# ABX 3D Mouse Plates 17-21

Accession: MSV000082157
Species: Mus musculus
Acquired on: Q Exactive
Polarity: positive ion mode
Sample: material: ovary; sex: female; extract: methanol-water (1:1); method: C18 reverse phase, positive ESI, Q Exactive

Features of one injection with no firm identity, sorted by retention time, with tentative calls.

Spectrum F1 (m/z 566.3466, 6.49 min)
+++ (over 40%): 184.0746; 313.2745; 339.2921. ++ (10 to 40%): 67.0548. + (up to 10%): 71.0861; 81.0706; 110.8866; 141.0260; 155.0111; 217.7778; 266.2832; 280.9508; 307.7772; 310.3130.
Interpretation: A weak lead: PE 22:1;O, C27H52NO9P, [M+H]+. A better scan would help confirm this.

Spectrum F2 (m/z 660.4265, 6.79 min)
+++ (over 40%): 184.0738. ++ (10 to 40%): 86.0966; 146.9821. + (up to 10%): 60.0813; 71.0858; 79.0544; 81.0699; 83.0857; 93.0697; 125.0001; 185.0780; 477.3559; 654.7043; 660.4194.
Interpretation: Main product ions: 184.0738 C5H15NO4P+, 86.0966 C5H12N+. Tentative composition C34H63NO9P+.

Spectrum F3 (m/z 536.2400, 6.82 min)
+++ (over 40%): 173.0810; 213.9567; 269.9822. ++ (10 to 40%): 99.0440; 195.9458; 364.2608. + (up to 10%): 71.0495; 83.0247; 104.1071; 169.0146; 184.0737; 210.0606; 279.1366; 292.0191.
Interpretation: Small ions: 104.1071 C5H14NO+, 99.0440 C5H7O2+, 83.0247 C3H3N2O+, 71.0495 C4H7O+. Formula: undetermined. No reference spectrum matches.

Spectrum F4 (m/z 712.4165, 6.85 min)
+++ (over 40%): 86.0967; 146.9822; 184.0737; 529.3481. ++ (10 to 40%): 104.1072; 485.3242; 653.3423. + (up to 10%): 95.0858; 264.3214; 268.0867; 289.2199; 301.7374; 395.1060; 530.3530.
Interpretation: Losses from the precursor: C3H9N to 653.3423. Tentative composition C35H64NNaO10P+.

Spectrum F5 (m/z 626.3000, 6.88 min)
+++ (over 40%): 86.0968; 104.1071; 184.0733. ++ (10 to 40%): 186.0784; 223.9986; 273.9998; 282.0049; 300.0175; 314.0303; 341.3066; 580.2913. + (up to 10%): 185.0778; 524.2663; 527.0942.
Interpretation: Small ions: 104.1071 C5H14NO+, 86.0968 C5H12N+. Formula: undetermined. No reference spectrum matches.

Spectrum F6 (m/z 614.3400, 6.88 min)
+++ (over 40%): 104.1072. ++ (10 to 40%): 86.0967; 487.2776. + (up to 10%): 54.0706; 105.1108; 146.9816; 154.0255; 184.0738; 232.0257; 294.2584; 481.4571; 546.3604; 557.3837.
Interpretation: Small ions: 104.1072 C5H14NO+, 86.0967 C5H12N+. Formula: undetermined. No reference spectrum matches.

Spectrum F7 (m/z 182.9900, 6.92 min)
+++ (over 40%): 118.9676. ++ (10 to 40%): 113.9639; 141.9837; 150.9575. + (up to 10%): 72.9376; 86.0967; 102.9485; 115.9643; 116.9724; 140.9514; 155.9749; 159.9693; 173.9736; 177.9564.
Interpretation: Reads as inorganic or metal-containing ion.

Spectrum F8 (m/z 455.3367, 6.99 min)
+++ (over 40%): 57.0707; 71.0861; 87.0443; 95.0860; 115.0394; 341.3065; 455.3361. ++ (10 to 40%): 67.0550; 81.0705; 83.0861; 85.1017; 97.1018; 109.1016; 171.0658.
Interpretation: Peaks explained: 341.3065 C21H41O3+, 115.0394 C5H7O3+, 87.0443 C4H7O2+, 71.0861 C5H11+. Tentative composition C26H47O6+.

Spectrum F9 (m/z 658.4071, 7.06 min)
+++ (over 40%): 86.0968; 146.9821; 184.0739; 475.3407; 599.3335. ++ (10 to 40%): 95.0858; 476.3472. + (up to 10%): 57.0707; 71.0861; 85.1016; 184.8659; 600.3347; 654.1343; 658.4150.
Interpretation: Losses from the precursor: C3H9N to 599.3335. Small ions: 95.0858 C7H11+, 86.0968 C5H12N+, 71.0861 C5H11+. Tentative formulas, best first: C32H62NNaO9P+, score 0.21. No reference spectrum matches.

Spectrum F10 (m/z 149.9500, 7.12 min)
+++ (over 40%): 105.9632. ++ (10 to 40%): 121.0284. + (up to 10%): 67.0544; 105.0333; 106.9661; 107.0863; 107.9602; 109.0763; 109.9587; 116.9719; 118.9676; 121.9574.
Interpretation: Reads as inorganic or metal-containing ion.

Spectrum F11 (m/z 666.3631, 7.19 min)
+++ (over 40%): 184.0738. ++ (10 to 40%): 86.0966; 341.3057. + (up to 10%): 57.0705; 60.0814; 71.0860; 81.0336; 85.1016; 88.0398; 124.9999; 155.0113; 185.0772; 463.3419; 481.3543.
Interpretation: Fragments: 341.3057 C21H41O3+, 184.0738 C5H15NO4P+, 88.0398 C3H6NO2+, 86.0966 C5H12N+, 71.0860 C5H11+, 57.0705 C4H9+. A weak lead: PS 25:2;O2, C31H56NO12P, [M+H]+.

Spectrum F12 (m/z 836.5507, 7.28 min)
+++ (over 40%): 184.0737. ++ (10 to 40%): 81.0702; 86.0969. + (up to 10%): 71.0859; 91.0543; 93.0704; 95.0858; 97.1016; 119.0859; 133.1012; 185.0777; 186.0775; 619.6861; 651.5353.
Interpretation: Small ions: 95.0858 C7H11+, 86.0969 C5H12N+, 81.0702 C6H9+, 71.0859 C5H11+. Formula: undetermined. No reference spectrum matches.

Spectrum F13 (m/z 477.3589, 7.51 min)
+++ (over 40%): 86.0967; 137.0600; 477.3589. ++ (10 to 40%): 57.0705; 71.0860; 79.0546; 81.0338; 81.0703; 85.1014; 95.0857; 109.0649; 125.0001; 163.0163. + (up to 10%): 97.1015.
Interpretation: Small ions: 95.0857 C7H11+, 86.0967 C5H12N+, 81.0703 C6H9+, 79.0546 C6H7+, 57.0705 C4H9+. Formula: undetermined. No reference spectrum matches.

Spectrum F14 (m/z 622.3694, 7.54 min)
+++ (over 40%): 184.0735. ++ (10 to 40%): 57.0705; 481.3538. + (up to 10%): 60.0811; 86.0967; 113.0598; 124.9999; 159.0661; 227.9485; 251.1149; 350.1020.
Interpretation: Small ions: 113.0598 C6H9O2+, 86.0967 C5H12N+, 57.0705 C4H9+. Formula: undetermined. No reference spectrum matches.

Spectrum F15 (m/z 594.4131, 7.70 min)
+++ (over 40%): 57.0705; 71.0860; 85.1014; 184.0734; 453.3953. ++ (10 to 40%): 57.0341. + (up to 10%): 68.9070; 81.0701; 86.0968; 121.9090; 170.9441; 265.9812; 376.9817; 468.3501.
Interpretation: Losses from the precursor: C2H8NO4P to 453.3953. Tentative composition C30H61NO8P+. Class: Glycerophospholipids.

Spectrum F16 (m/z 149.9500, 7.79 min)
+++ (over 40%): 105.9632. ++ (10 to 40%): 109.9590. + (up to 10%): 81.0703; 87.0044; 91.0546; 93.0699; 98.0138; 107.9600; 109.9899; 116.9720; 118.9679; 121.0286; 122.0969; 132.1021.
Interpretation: Reads as inorganic or metal-containing ion.

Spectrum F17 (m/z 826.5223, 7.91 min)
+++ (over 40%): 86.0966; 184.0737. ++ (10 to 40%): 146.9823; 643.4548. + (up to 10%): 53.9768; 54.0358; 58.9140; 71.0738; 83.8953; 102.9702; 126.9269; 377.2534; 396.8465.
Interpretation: Fragments: 146.9823 C2H5NaO4P+, 86.0966 C5H12N+. Likely formula C42H78NO11P ([M+Na]+, ion C42H78NNaO11P+). Class: Glycerophospholipids.
Chance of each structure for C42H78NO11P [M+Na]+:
  CCCCCCCCCCCCCCCC(=O)OCC(COP(=O)([O-])OCC[N+](C)(C)C)OC(=O)CC=CCC1C(O)CC(O)C1C=CC(O)CCCCC: 20%
  CCCCC=CCCCCCCCC(=O)OCC(COP(=O)([O-])OCC[N+](C)(C)C)OC(=O)CCCCCCC1C(O)CC(O)C1C=CC(O)CCCCC: 10%
  CCCCC=CCCCCCCCC(=O)OC(COC(=O)CCCCCCC1C(O)CC(O)C1C=CC(O)CCCCC)COP(=O)([O-])OCC[N+](C)(C)C: 7%
  CCCCCCCCCCCCCCCC(=O)OC(COC(=O)CC=CCC1C(O)CC(O)C1C=CC(O)CCCCC)COP(=O)([O-])OCC[N+](C)(C)C: 7%
  something else: 56%

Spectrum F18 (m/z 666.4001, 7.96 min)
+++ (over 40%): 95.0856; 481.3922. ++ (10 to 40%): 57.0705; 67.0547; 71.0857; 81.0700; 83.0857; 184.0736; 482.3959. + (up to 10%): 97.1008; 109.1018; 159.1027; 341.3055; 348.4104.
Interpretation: A weak lead: PS 26:1;O, C32H60NO11P, [M+H]+.

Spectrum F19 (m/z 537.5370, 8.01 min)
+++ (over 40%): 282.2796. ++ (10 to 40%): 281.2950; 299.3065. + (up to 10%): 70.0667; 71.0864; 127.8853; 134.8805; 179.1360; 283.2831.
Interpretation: Fragment formulas: 299.3065 C18H39N2O+, 282.2796 C18H36NO+, 281.2950 C18H37N2+. [M+H]+ of C34H68N2O2; a weak lead is N-[2-(hexadecanoylamino)ethyl]hexadecanamide, CCCCCCCCCCCCCCCC(=O)NCCNC(=O)CCCCCCCCCCCCCCC or something close to it. Class: Fatty Acyls.
Chance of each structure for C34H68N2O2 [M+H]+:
  N-[2-(hexadecanoylamino)ethyl]hexadecanamide, CCCCCCCCCCCCCCCC(=O)NCCNC(=O)CCCCCCCCCCCCCCC: 39%
  something else: 61%

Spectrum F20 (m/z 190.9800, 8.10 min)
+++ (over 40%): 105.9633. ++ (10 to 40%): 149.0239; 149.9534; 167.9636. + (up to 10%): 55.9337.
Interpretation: Reads as inorganic or metal-containing ion.

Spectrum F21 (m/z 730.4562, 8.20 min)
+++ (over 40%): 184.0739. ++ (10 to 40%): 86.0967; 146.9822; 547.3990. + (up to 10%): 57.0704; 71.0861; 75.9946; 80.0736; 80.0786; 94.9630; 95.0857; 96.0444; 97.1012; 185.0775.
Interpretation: Small ions: 97.1012 C7H13+, 96.0444 C5H6NO+, 86.0967 C5H12N+, 71.0861 C5H11+, 57.0704 C4H9+. Formula: undetermined. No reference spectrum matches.

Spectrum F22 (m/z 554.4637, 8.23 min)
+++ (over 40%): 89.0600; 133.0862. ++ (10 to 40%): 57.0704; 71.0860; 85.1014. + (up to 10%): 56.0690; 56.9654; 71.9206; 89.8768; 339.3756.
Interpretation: [M+NH4]+ of C29H60O8; a weak lead is CCCCCCCCCCCCCCCOCCOCCOCCOCCOCCOCCOCCO or something close to it. Class: Organooxygen compounds.
Chance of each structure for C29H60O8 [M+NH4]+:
  CCCCCCCCCCCCCCCOCCOCCOCCOCCOCCOCCOCCO: 62%
  something else: 38%

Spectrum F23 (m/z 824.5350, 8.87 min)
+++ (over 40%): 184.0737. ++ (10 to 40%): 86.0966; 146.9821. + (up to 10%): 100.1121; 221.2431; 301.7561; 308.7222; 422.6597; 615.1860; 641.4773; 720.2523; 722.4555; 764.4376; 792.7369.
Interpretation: Small ions: 100.1121 C6H14N+, 86.0966 C5H12N+. Formula: undetermined. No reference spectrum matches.

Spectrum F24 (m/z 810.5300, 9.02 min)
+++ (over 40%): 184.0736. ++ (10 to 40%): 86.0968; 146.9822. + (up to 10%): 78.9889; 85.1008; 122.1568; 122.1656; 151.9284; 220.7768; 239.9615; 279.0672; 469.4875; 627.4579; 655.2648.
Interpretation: Likely formula C44H76NO10P ([M+H]+, ion C44H77NO10P+). Class: Glycerophospholipids.
Chance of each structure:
  CCCCCCCCCCCCCCCC(=O)OCC(COP(=O)([O-])OCC[N+](C)(C)C)OC(=O)CCCC=CCC1C=CC(=O)C1=CC1OC1CCCCC as [M+H]+: 4%
  CCCCCC=CC=CC(=O)CCCCCCCC(=O)OC(COC(=O)CCCCCCCCc1oc(CCC)c(C)c1C)COP(=O)(O)OCC[N+](C)(C)C as [M+H]+: 3%
  CCC=CCC(O)C=CC=CCCCCCCCC(=O)OC(COC(=O)CCCCCCCCc1oc(CCC)c(C)c1C)COP(=O)(O)OCC[N+](C)(C)C as [M+H]+: 3%
  CCC=CCC(O)C=CC=CCCCCCCCC(=O)OCC(COP(=O)(O)OCC[N+](C)(C)C)OC(=O)CCCCCCCCc1oc(CCC)c(C)c1C as [M+H]+: 3%
  something else: 87%

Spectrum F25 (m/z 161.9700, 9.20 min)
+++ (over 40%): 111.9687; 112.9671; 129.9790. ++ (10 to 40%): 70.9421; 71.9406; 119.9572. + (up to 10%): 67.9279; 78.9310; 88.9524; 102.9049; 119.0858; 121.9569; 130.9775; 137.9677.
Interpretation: Reads as inorganic or metal-containing ion.

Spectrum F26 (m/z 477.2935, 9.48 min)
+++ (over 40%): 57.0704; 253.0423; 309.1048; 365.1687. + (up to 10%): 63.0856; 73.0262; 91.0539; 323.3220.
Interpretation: Assigned ions: 365.1687 C20H27FO3P+, 309.1048 C16H19FO3P+, 91.0539 C7H7+, 57.0704 C4H9+. Tentative composition C28H43FO3P+.
Chance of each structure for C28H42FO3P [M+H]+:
  CC(C)(C)c1ccc(OP(=O)(F)Oc2ccc(C(C)(C)C)cc2C(C)(C)C)c(C(C)(C)C)c1: 49%
  something else: 51%

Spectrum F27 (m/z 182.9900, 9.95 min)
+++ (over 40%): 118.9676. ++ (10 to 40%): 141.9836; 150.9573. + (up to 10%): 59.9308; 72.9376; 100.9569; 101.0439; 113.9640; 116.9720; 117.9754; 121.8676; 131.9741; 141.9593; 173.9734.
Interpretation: Reads as inorganic or metal-containing ion.

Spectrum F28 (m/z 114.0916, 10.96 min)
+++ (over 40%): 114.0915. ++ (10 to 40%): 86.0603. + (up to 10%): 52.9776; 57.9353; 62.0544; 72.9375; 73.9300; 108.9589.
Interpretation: Losses from the precursor: C2H4 to 86.0603. Tentative composition C6H12NO+.

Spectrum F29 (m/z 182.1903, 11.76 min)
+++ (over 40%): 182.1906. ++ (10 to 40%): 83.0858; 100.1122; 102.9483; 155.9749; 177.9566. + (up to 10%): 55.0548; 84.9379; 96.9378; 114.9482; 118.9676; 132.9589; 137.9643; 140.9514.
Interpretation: The ion is C12H24N+.
